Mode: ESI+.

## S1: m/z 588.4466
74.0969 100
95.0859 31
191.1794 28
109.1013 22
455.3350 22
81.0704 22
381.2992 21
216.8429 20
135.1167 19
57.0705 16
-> Formula candidates: C32H62NO8+, score 0.69. Assuming C32H62NO8+: main product ions: 191.1794 C14H23+, 109.1013 C8H13+, 95.0859 C7H11+, 81.0704 C6H9+, 57.0705 C4H9+. Retention 10.8 min.

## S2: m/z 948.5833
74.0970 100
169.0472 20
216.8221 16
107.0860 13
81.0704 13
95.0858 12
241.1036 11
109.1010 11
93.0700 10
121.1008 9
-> Fragments with one fitting formula: 109.1010 C8H13+, 107.0860 C8H11+, 95.0858 C7H11+, 93.0700 C7H9+, 81.0704 C6H9+. Retention 10.8 min.

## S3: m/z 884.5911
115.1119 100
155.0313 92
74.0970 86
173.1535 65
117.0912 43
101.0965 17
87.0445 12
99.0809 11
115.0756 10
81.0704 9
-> Fragments with one fitting formula: 173.1535 C10H21O2+, 117.0912 C6H13O2+, 115.1119 C7H15O+, 115.0756 C6H11O2+, 101.0965 C6H13O+, 99.0809 C6H11O+, 87.0445 C4H7O2+, 81.0704 C6H9+, 74.0970 C4H12N+. Retention 10.7 min.

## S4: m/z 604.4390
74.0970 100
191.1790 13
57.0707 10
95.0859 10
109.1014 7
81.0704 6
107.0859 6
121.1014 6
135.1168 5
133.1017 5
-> Fragments with one fitting formula: 109.1014 C8H13+, 107.0859 C8H11+, 95.0859 C7H11+, 81.0704 C6H9+, 74.0970 C4H12N+. Retention 10.7 min.

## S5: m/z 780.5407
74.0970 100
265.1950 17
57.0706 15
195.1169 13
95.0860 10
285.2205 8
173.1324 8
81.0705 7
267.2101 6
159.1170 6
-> Fragments with one fitting formula: 95.0860 C7H11+. Retention 10.7 min.

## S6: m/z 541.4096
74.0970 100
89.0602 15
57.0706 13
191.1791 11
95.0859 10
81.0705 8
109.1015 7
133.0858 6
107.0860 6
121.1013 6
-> Fragments with one fitting formula: 109.1015 C8H13+, 107.0860 C8H11+, 95.0859 C7H11+, 89.0602 C4H9O2+, 81.0705 C6H9+, 74.0970 C4H12N+. Retention 10.5 min.

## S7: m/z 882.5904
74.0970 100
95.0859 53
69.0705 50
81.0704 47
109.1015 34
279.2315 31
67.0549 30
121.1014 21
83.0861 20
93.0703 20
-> Fragments with one fitting formula: 109.1015 C8H13+, 95.0859 C7H11+, 93.0703 C7H9+, 83.0861 C6H11+, 81.0704 C6H9+, 74.0970 C4H12N+. Retention 10.8 min.

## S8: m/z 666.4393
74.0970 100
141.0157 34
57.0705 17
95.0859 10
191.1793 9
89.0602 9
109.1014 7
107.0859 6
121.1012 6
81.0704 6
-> Fragments with one fitting formula: 109.1014 C8H13+, 107.0859 C8H11+, 95.0859 C7H11+, 89.0602 C4H9O2+, 81.0704 C6H9+, 74.0970 C4H12N+. Retention 10.5 min.

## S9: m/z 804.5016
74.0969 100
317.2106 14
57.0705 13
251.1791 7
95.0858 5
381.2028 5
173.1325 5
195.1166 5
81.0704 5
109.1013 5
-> Fragments with one fitting formula: 95.0858 C7H11+, 74.0969 C4H12N+. Retention 10.6 min.

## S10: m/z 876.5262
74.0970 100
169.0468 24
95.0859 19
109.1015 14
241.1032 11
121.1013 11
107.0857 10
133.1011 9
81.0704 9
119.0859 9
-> Fragments with one fitting formula: 119.0859 C9H11+, 109.1015 C8H13+, 107.0857 C8H11+, 95.0859 C7H11+, 81.0704 C6H9+, 74.0970 C4H12N+. Retention 10.6 min.

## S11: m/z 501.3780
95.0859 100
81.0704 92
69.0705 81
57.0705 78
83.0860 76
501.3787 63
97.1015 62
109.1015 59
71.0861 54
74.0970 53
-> Fragments with one fitting formula: 109.1015 C8H13+, 97.1015 C7H13+, 95.0859 C7H11+, 83.0860 C6H11+, 81.0704 C6H9+, 74.0970 C4H12N+. Retention 10.5 min.

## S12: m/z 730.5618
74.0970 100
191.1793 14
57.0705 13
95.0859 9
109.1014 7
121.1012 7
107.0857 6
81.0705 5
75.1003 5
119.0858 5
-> Formula candidates: C44H76NO7+, score 0.54. Top candidate: [M+H]+ of C44H75NO7. Assuming C44H76NO7+: peaks explained: 191.1793 C14H23+, 119.0858 C9H11+, 109.1014 C8H13+, 107.0857 C8H11+, 95.0859 C7H11+, 81.0705 C6H9+, 74.0970 C4H12N+, 57.0705 C4H9+. Retention 10.8 min.

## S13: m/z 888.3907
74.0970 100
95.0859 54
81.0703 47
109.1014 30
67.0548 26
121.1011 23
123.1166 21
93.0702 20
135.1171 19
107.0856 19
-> Fragments with one fitting formula: 109.1014 C8H13+, 107.0856 C8H11+, 95.0859 C7H11+, 93.0702 C7H9+, 81.0703 C6H9+, 74.0970 C4H12N+. Retention 10.8 min.

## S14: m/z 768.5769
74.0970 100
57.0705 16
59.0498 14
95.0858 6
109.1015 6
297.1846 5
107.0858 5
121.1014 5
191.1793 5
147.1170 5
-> Fragments with one fitting formula: 109.1015 C8H13+, 107.0858 C8H11+, 95.0858 C7H11+, 74.0970 C4H12N+. Retention 10.5 min.

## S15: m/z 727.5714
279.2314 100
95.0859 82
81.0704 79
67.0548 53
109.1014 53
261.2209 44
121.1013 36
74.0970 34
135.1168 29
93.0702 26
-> Fragments with one fitting formula: 109.1014 C8H13+, 95.0859 C7H11+, 93.0702 C7H9+, 81.0704 C6H9+, 74.0970 C4H12N+. Retention 10.8 min.

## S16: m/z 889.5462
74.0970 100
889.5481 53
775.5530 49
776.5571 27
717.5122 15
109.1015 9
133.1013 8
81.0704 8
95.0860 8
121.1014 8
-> Fragments with one fitting formula: 109.1015 C8H13+, 95.0860 C7H11+, 81.0704 C6H9+, 74.0970 C4H12N+. Retention 10.7 min.

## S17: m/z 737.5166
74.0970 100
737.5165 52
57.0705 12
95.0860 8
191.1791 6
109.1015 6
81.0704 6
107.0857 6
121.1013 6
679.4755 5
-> Fragments with one fitting formula: 109.1015 C8H13+, 107.0857 C8H11+, 95.0860 C7H11+, 81.0704 C6H9+, 74.0970 C4H12N+. Retention 10.5 min.

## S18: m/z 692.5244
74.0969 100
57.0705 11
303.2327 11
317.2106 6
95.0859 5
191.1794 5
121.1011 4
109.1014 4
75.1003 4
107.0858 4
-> Ion formula probably C44H70NO5+. Retention 10.5 min.
Peaks:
  317.2106 C20H29O3+
  303.2327 C20H31O2+
  191.1794 C14H23+
  109.1014 C8H13+
  95.0859 C7H11+
  57.0705 C4H9+

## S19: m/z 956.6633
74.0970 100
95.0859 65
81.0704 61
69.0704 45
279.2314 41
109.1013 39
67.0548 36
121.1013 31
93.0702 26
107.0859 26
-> Fragments with one fitting formula: 109.1013 C8H13+, 107.0859 C8H11+, 95.0859 C7H11+, 93.0702 C7H9+, 81.0704 C6H9+, 74.0970 C4H12N+, 69.0704 C5H9+, 67.0548 C5H7+. Retention 10.7 min.

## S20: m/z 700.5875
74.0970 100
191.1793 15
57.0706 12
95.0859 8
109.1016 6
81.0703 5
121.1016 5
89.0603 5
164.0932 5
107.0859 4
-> Fragments with one fitting formula: 109.1016 C8H13+, 95.0859 C7H11+, 81.0703 C6H9+. Retention 10.8 min.

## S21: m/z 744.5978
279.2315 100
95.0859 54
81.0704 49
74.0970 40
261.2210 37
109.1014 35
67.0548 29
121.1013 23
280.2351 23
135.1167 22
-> Formula candidates: C42H82NO9+, score 0.87. Top candidate: [M+H]+ of C42H81NO9. Assuming C42H82NO9+: fragments: 279.2315 C18H31O2+, 261.2210 C18H29O+, 109.1014 C8H13+, 95.0859 C7H11+, 81.0704 C6H9+, 74.0970 C4H12N+, 67.0548 C5H7+. Retention 10.8 min.

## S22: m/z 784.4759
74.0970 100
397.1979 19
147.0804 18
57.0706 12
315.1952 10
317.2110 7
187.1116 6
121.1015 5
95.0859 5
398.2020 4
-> Fragments with one fitting formula: 74.0970 C4H12N+. Retention 10.8 min.

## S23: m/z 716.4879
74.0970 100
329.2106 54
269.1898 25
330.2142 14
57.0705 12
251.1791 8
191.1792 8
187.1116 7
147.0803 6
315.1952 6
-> Fragments with one fitting formula: 74.0970 C4H12N+. Retention 10.5 min.

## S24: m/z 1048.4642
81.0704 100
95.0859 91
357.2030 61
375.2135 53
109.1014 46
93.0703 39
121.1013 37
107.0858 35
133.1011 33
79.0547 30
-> Fragments with one fitting formula: 109.1014 C8H13+, 107.0858 C8H11+, 95.0859 C7H11+, 93.0703 C7H9+, 81.0704 C6H9+, 79.0547 C6H7+. Retention 10.5 min.

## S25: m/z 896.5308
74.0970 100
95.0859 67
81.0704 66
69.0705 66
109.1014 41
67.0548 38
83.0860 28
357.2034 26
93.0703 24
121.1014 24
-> Fragments with one fitting formula: 109.1014 C8H13+, 95.0859 C7H11+, 93.0703 C7H9+, 83.0860 C6H11+, 81.0704 C6H9+, 74.0970 C4H12N+. Retention 10.6 min.

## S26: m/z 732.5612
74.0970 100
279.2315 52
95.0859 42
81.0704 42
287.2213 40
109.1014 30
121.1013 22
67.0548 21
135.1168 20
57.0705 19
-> Formula candidates: C40H78NO10+, score 0.85. Top candidate: [M+H]+ of C40H77NO10. Assuming C40H78NO10+: peaks explained: 287.2213 C16H31O4+, 279.2315 C18H31O2+, 109.1014 C8H13+, 95.0859 C7H11+, 81.0704 C6H9+, 74.0970 C4H12N+, 67.0548 C5H7+, 57.0705 C4H9+. Retention 10.5 min.

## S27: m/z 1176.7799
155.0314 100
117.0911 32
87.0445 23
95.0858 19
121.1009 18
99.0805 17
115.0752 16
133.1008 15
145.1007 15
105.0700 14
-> Fragments with one fitting formula: 117.0911 C6H13O2+, 115.0752 C6H11O2+, 105.0700 C8H9+, 99.0805 C6H11O+, 95.0858 C7H11+, 87.0445 C4H7O2+. Retention 10.6 min.

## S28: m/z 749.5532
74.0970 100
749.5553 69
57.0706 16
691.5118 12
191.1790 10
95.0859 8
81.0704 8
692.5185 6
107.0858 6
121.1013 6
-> Fragments with one fitting formula: 107.0858 C8H11+, 95.0859 C7H11+, 81.0704 C6H9+, 74.0970 C4H12N+. Retention 10.8 min.

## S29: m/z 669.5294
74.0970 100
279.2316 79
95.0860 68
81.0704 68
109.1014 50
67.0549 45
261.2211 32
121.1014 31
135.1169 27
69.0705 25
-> Fragments with one fitting formula: 109.1014 C8H13+, 95.0860 C7H11+, 81.0704 C6H9+. Retention 10.8 min.

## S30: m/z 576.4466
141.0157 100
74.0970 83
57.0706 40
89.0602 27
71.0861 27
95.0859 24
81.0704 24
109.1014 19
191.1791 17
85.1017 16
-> Fragments with one fitting formula: 109.1014 C8H13+, 95.0859 C7H11+, 89.0602 C4H9O2+, 85.1017 C6H13+, 81.0704 C6H9+, 74.0970 C4H12N+, 71.0861 C5H11+. Retention 10.5 min.

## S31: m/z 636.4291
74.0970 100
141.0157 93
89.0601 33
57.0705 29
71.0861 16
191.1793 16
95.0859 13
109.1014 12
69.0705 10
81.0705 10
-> Fragments with one fitting formula: 109.1014 C8H13+, 95.0859 C7H11+, 89.0601 C4H9O2+, 81.0705 C6H9+, 74.0970 C4H12N+, 71.0861 C5H11+. Retention 10.6 min.

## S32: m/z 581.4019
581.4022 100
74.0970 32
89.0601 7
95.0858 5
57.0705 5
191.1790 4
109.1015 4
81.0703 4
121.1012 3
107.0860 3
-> Fragments with one fitting formula: 109.1015 C8H13+, 107.0860 C8H11+, 95.0858 C7H11+, 89.0601 C4H9O2+, 81.0703 C6H9+, 74.0970 C4H12N+. Retention 10.5 min.

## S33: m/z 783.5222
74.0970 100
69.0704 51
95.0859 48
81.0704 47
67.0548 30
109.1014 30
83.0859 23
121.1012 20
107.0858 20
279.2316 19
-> Fragments with one fitting formula: 109.1014 C8H13+, 107.0858 C8H11+, 95.0859 C7H11+, 83.0859 C6H11+, 81.0704 C6H9+, 74.0970 C4H12N+, 69.0704 C5H9+. Retention 10.5 min.

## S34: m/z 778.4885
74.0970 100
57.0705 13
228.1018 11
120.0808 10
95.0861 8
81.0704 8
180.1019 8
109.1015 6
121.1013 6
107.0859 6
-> Ion formula C46H68NO9+; adduct and structure open. This scan alone may not settle the call. Retention 10.5 min.
Peaks:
  228.1018 C14H14NO2+
  180.1019 C10H14NO2+
  120.0808 C8H10N+
  109.1015 C8H13+
  107.0859 C8H11+
  95.0861 C7H11+
  81.0704 C6H9+
  74.0970 C4H12N+
  57.0705 C4H9+

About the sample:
Source given for the study: environmental samples
MS platform: Q Exactive HF
Preparation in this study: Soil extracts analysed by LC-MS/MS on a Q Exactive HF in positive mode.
Material: forest soil
Method: positive mode LC-MS/MS, Q Exactive HF
Setting: forest
Dataset: Tuebingen Forest Soil Meta-Metabolome
